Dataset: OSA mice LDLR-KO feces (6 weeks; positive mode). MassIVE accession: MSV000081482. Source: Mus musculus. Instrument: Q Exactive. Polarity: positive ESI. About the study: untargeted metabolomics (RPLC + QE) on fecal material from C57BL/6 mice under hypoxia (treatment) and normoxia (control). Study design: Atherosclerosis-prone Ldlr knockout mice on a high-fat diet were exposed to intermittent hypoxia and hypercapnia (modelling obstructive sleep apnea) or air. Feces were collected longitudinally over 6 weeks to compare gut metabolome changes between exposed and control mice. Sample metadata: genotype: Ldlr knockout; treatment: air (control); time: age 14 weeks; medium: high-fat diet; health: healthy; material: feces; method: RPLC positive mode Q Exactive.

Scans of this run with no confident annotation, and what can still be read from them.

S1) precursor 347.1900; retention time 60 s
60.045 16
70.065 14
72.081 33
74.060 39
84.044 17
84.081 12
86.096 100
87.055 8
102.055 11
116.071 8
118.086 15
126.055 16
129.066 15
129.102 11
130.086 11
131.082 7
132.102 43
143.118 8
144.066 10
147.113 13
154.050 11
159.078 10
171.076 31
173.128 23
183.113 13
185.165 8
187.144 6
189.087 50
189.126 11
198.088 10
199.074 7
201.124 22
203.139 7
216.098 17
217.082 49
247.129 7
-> C14H27N4O6+; most likely C14H26N4O6 as [M+H]+. No structure assigned. Estimated probability 0.85.
Annotated peaks: 60.045 C2H6NO+; 70.065 C4H8N+; 72.081 C4H10N+; 74.060 C3H8NO+; 84.044 C4H6NO+; 84.081 C5H10N+; 86.096 C5H12N+; 87.055 C3H7N2O+; 102.055 C4H8NO2+; 116.071 C5H10NO2+; 118.086 C5H12NO2+; 126.055 C6H8NO2+; 129.066 C5H9N2O2+; 129.102 C6H13N2O+; 130.086 C6H12NO2+; 131.082 C5H11N2O2+; 132.102 C6H14NO2+; 143.118 C7H15N2O+; 144.066 C6H10NO3+; 147.113 C6H15N2O2+; 154.050 C7H8NO3+; 159.078 C9H9N3+•; 171.076 C7H11N2O3+; 173.128 C8H17N2O2+; 183.113 C9H15N2O2+; 185.165 C10H21N2O+; 187.144 C9H19N2O2+; 189.087 C7H13N2O4+; 189.126 C11H15N3+•; 198.088 C8H12N3O3+; 201.124 C9H17N2O3+; 203.139 C9H19N2O3+; 216.098 C8H14N3O4+; 217.082 C8H13N2O5+; 247.129 C10H19N2O5+

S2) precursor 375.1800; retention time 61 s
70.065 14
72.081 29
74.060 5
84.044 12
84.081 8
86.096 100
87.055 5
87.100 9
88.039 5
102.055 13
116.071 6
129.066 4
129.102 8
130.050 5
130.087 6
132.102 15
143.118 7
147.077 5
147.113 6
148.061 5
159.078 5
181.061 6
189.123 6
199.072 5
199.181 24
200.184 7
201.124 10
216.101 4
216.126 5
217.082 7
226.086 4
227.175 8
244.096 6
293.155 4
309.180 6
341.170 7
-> Low-mass fragments fit 130.050 C5H8NO3+, 116.071 C5H10NO2+, 102.055 C4H8NO2+, 87.055 C3H7N2O+, 86.096 C5H12N+, 84.081 C5H10N+, 84.044 C4H6NO+, 74.060 C3H8NO+, 72.081 C4H10N+, 70.065 C4H8N+. Commonly read as 86.096 (leucine or isoleucine immonium), though other structures fit.

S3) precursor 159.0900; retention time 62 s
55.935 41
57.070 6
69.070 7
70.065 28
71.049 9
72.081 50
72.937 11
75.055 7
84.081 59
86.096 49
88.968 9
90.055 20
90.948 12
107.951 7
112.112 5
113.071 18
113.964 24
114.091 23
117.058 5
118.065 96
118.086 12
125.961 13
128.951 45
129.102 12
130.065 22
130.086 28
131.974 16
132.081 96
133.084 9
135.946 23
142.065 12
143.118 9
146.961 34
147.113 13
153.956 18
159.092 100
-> The ion is C10H11N2+.

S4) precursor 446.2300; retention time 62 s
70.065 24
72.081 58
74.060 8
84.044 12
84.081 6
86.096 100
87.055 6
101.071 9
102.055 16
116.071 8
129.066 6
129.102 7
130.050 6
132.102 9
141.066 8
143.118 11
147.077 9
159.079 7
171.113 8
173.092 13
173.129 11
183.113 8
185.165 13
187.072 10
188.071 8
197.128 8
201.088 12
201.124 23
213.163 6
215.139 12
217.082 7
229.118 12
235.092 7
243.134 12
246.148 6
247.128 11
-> Low-mass fragments fit 141.066 C6H9N2O2+, 130.050 C5H8NO3+, 116.071 C5H10NO2+, 102.055 C4H8NO2+, 101.071 C4H9N2O+, 87.055 C3H7N2O+, 86.096 C5H12N+, 84.081 C5H10N+, 84.044 C4H6NO+, 74.060 C3H8NO+, 72.081 C4H10N+, 70.065 C4H8N+. Commonly read as 86.096 (leucine or isoleucine immonium), 70.065 (proline immonium), though other structures fit.

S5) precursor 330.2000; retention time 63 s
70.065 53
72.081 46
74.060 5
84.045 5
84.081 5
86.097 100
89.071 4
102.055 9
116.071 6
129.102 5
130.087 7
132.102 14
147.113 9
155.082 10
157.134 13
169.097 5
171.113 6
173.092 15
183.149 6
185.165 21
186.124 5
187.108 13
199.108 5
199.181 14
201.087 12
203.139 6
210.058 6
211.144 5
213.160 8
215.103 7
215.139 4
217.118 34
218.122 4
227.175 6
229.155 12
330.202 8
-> C15H28N3O5+; most likely C15H27N3O5 as [M+H]+. No structure assigned. Estimated probability 0.84.
Annotated peaks: 70.065 C4H8N+; 72.081 C4H10N+; 74.060 C3H8NO+; 84.045 C4H6NO+; 84.081 C5H10N+; 86.097 C5H12N+; 102.055 C4H8NO2+; 116.071 C5H10NO2+; 129.102 C6H13N2O+; 130.087 C6H12NO2+; 132.102 C6H14NO2+; 147.113 C6H15N2O2+; 155.082 C7H11N2O2+; 157.134 C8H17N2O+; 169.097 C8H13N2O2+; 171.113 C8H15N2O2+; 173.092 C7H13N2O3+; 183.149 C10H19N2O+; 185.165 C10H21N2O+; 186.124 C8H16N3O2+; 187.108 C8H15N2O3+; 199.108 C9H15N2O3+; 199.181 C11H23N2O+; 201.087 C8H13N2O4+; 203.139 C9H19N2O3+; 211.144 C11H19N2O2+; 213.160 C11H21N2O2+; 215.103 C9H15N2O4+; 215.139 C10H19N2O3+; 217.118 C9H17N2O4+; 227.175 C12H23N2O2+; 229.155 C11H21N2O3+; 330.202 C15H28N3O5+ (precursor)

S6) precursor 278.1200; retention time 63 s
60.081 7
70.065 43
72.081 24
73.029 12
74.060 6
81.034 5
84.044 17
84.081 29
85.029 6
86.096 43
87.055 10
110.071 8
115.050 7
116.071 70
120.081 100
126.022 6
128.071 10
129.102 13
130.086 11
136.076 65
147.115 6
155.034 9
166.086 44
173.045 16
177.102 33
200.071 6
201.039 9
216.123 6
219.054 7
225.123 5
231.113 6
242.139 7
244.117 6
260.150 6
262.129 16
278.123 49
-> Ranked ion formulas (unconfirmed): C15H20NO2S+, score 0.17. Low-mass fragments fit 120.081 C8H10N+, 116.071 C5H10NO2+, 86.096 C5H12N+, 85.029 C4H5O2+, 84.081 C5H10N+, 84.044 C4H6NO+, 74.060 C3H8NO+, 73.029 C3H5O2+, 72.081 C4H10N+, 70.065 C4H8N+, 60.081 C3H10N+. Commonly read as 120.081 (phenylalanine immonium), 86.096 (leucine or isoleucine immonium), 84.081 (lysine or pipecolate immonium), though other structures fit.

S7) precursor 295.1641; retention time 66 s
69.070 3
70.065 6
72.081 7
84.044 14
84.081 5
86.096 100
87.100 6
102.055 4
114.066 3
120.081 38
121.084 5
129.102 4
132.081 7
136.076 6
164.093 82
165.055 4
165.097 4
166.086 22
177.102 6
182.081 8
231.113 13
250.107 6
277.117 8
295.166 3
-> Likely H-Leu-Tyr-OH, CC(C)CC(N)C(=O)NC(Cc1ccc(O)cc1)C(=O)O or a close isomer (C15H22N2O4, [M+H]+). Likely class: Carboxylic acids and derivatives. Estimated probability 0.85.
Annotated peaks: 70.065 C4H8N+; 72.081 C4H10N+; 84.044 C4H6NO+; 84.081 C5H10N+; 86.096 C5H12N+; 102.055 C4H8NO2+; 120.081 C8H10N+; 132.081 C9H10N+; 136.076 C8H10NO+; 166.086 C9H12NO2+; 177.102 C10H13N2O+; 182.081 C9H12NO3+; 231.113 C13H15N2O2+; 250.107 C13H16NO4+; 295.166 C15H23N2O4+ (precursor)
Chance of each structure for C15H22N2O4 [M+H]+: Ile-Tyr, CCC(C)C(N)C(=O)NC(Cc1ccc(O)cc1)C(=O)O, p=27%; H-Leu-Tyr-OH, CC(C)CC(N)C(=O)NC(Cc1ccc(O)cc1)C(=O)O, p=11%; something else, p=62%

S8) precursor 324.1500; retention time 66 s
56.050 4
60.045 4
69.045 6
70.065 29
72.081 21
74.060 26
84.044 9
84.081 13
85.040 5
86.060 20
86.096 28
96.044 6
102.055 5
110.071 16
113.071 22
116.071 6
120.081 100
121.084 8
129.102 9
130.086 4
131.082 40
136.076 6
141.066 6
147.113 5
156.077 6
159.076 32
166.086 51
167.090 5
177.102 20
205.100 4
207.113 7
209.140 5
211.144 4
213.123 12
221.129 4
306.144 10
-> Low-mass fragments fit 159.076 C6H11N2O3+, 120.081 C8H10N+, 116.071 C5H10NO2+, 113.071 C5H9N2O+, 102.055 C4H8NO2+, 86.096 C5H12N+, 86.060 C4H8NO+, 85.040 C3H5N2O+, 84.081 C5H10N+, 84.044 C4H6NO+, 74.060 C3H8NO+, 72.081 C4H10N+, 70.065 C4H8N+, 69.045 C3H5N2+. Commonly read as 120.081 (phenylalanine immonium), 86.096 (leucine or isoleucine immonium), 70.065 (proline immonium), though other structures fit.
